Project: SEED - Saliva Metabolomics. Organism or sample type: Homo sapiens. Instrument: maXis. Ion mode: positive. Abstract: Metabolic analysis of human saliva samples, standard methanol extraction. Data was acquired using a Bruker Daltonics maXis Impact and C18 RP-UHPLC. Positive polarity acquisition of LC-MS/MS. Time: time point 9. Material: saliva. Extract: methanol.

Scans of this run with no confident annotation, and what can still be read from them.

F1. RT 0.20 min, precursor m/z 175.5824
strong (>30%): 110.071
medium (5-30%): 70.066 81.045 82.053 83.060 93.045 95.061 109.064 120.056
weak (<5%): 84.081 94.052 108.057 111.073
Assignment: Formula: undetermined. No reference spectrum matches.

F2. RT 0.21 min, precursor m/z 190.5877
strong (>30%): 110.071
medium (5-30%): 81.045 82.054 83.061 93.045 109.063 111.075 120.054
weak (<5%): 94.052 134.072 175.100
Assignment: Formula: undetermined. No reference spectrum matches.

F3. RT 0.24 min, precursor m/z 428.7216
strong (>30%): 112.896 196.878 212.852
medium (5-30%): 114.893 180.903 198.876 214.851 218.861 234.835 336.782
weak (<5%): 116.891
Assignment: Likely inorganic or metal-containing ion.

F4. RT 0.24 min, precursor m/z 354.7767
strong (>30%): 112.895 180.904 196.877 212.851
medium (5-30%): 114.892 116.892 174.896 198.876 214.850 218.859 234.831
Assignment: Likely inorganic or metal-containing ion.

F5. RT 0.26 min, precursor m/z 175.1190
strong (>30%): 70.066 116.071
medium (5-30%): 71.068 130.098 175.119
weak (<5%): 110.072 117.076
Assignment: Likely Arginine, NC(N)=NCCCC(N)C(=O)O (C6H14N4O2, [M+H]+).
Structure candidates for C6H14N4O2 [M+H]+, most likely first: 0.84 Arginine, NC(N)=NCCCC(N)C(=O)O | 0.16 none of these
Peaks: m/z 175.119 C6H15N4O2+ precursor | m/z 130.098 C5H12N3O+ | m/z 116.071 C5H10NO2+ (piece *CCCC(N)C(=O)O) | m/z 110.072 C5H8N3+ | m/z 70.066 C4H8N+

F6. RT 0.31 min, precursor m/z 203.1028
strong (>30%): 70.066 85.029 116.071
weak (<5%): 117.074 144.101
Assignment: Likely Ser-Pro, NC(CO)C(=O)N1CCCC1C(=O)O or a close isomer (C8H14N2O4, [M+H]+). Class: Carboxylic acids and derivatives.
Structure candidates for C8H14N2O4 [M+H]+, most likely first: 0.77 Ser-Pro, NC(CO)C(=O)N1CCCC1C(=O)O | 0.23 none of these
Peaks: m/z 116.071 C5H10NO2+ | m/z 85.029 C4H5O2+ | m/z 70.066 C4H8N+

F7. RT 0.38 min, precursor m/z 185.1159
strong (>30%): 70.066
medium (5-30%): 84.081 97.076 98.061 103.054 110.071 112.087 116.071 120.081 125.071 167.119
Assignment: Small ions: 116.071 C5H10NO2+. Formula: undetermined. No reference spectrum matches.

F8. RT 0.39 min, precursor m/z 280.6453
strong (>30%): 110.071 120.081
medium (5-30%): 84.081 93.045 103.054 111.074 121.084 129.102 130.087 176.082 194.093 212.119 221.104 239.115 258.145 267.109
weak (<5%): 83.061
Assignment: Formula: undetermined. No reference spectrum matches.

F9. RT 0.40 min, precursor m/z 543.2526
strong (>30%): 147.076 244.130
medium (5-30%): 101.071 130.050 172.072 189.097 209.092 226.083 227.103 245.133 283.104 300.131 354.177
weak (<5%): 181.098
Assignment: Small ions: 147.076 C5H11N2O3+, 130.050 C5H8NO3+, 101.071 C4H9N2O+. Candidate ion formulas, none certain: C20H39N4O13+ (score 0.10, explains 100%). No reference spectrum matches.

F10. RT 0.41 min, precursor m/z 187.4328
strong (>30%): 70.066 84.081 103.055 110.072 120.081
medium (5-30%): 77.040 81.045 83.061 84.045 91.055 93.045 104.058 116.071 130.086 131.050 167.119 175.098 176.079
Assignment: Formula: undetermined. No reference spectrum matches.

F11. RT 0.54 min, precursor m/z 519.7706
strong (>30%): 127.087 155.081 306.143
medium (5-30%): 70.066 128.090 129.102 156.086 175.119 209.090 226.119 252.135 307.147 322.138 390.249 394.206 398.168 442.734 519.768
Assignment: Small ions: 70.066 C4H8N+. Often a marker: 70.066 (proline immonium); isomers are possible. Formula: undetermined. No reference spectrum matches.

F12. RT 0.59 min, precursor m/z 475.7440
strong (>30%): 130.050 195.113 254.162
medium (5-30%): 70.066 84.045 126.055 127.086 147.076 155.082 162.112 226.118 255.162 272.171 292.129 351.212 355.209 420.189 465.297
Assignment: Small ions: 147.076 C5H11N2O3+, 84.045 C4H6NO+, 70.066 C4H8N+. Often a marker: 84.045 (glutamate or glutamine fragment); isomers are possible. Formula: undetermined. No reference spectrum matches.

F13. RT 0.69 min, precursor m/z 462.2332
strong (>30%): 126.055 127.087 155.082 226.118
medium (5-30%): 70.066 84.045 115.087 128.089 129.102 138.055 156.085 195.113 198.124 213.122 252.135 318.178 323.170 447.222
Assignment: Small ions: 115.087 C5H11N2O+, 84.045 C4H6NO+, 70.066 C4H8N+. Often a marker: 70.066 (proline immonium); isomers are possible. Formula: undetermined. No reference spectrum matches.

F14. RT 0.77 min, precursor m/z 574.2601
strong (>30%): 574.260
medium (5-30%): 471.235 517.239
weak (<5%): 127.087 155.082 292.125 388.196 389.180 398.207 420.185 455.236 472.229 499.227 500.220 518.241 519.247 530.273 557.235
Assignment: C24H37N7NaO8+; most likely C24H37N7O8 as [M+Na]+. No structure assigned. Class: Polypeptides. Another ion of the same compound would help confirm this.
Peaks: m/z 574.260 C24H37N7NaO8+ precursor | m/z 557.235 C24H34N6NaO8+ | m/z 530.273 C23H37N7NaO6+ | m/z 519.247 C23H36N4NaO8+ | m/z 499.227 C22H32N6NaO6+ | m/z 127.087 C6H11N2O+

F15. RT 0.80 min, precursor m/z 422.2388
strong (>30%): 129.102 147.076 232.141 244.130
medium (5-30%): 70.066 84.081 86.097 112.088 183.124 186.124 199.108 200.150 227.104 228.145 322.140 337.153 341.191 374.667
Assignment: Small ions: 147.076 C5H11N2O3+, 86.097 C5H12N+, 84.081 C5H10N+, 70.066 C4H8N+. Often a marker: 86.097 (leucine or isoleucine immonium), 84.081 (lysine or pipecolate immonium), 70.066 (proline immonium); isomers are possible. Formula: undetermined. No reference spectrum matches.

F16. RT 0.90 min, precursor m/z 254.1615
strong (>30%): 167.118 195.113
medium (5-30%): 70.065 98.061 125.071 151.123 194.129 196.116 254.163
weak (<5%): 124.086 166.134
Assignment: [M+H]+ of C11H19N5O2; a weak lead is Verpacamide A, NC(N)=NCCCC1NC(=O)C2CCCN2C1=O or something close to it.
Structure candidates for C11H19N5O2 [M+H]+, most likely first: 0.57 Verpacamide A, NC(N)=NCCCC1NC(=O)C2CCCN2C1=O | 0.43 none of these
Peaks: m/z 254.163 C11H20N5O2+ precursor | m/z 195.113 C10H15N2O2+ | m/z 194.129 C10H16N3O+ | m/z 167.118 C9H15N2O+ | m/z 166.134 C9H16N3+ | m/z 151.123 C9H15N2+ | m/z 125.071 C6H9N2O+ | m/z 124.086 C6H10N3+ | m/z 98.061 C5H8NO+ | m/z 70.065 C4H8N+

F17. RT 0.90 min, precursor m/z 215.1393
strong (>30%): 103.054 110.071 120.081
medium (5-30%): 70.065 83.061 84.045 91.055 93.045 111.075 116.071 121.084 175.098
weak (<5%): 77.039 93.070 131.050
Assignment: Tentative composition C10H19N2O3+.
Peaks: m/z 120.081 C8H10N+ | m/z 116.071 C5H10NO2+ | m/z 103.054 C8H7+ | m/z 93.070 C7H9+ | m/z 93.045 C5H5N2+ | m/z 91.055 C7H7+ | m/z 84.045 C4H6NO+ | m/z 83.061 C4H7N2+ | m/z 77.039 C6H5+ | m/z 70.065 C4H8N+

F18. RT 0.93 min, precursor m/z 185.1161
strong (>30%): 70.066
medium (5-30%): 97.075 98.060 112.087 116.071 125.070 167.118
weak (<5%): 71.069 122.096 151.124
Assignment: Small ions: 116.071 C5H10NO2+. Formula: undetermined. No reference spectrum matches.

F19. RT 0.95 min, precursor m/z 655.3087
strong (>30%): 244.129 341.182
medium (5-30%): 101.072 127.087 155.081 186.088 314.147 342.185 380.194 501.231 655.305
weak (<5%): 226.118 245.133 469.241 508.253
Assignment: Small ions: 101.072 C4H9N2O+. Candidate ion formulas, none certain: C32H43N6O9+ (score 0.17, explains 100%). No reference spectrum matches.

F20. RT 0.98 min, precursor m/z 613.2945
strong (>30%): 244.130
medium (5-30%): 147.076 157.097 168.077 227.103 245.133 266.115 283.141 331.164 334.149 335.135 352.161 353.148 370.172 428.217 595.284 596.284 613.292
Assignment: Precursor loses H2O to 595.284. Candidate ion formulas, none certain: C34H40F3N2O5+ (score 0.73, explains 100%); C24H45N4O14+ (score 0.25, explains 91%). The first would be C34H39F3N2O5 as [M+H]+. Assuming C34H40F3N2O5+: assigned ions: 595.284 C34H38F3N2O4+, 266.115 C15H15F3N+, 157.097 C7H13N2O2+, 147.076 C5H11N2O3+. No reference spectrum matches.

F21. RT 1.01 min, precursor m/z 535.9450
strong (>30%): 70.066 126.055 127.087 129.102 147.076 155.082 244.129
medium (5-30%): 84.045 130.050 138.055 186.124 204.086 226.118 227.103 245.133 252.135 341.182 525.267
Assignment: Small ions: 147.076 C5H11N2O3+, 130.050 C5H8NO3+, 84.045 C4H6NO+, 70.066 C4H8N+. Often a marker: 84.045 (glutamate or glutamine fragment), 70.066 (proline immonium); isomers are possible. Formula: undetermined. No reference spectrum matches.

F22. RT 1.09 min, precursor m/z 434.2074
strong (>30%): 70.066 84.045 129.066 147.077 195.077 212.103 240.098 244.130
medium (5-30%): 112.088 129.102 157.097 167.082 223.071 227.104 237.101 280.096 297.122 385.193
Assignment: Small ions: 147.077 C5H11N2O3+, 129.066 C5H9N2O2+, 84.045 C4H6NO+, 70.066 C4H8N+. Often a marker: 84.045 (glutamate or glutamine fragment), 70.066 (proline immonium); isomers are possible. Candidate ion formulas, none certain: C25H28N3O4+ (score 0.21, explains 93%). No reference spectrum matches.

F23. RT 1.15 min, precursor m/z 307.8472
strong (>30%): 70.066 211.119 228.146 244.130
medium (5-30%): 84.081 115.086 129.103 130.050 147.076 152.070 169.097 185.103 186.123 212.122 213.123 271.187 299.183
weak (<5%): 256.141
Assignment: Small ions: 84.081 C5H10N+, 70.066 C4H8N+. Often a marker: 70.066 (proline immonium); isomers are possible. Formula: undetermined. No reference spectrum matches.

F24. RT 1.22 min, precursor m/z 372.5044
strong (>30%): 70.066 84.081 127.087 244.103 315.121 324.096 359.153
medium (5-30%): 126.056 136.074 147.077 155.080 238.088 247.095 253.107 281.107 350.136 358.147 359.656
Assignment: Small ions: 126.056 C6H8NO2+, 84.081 C5H10N+, 70.066 C4H8N+. Often a marker: 84.081 (lysine or pipecolate immonium), 70.066 (proline immonium); isomers are possible. Formula: undetermined. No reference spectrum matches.

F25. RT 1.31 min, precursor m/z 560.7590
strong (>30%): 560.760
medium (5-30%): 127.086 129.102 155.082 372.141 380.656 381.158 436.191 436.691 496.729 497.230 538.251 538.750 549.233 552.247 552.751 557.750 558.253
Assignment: Formula: undetermined. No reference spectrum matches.
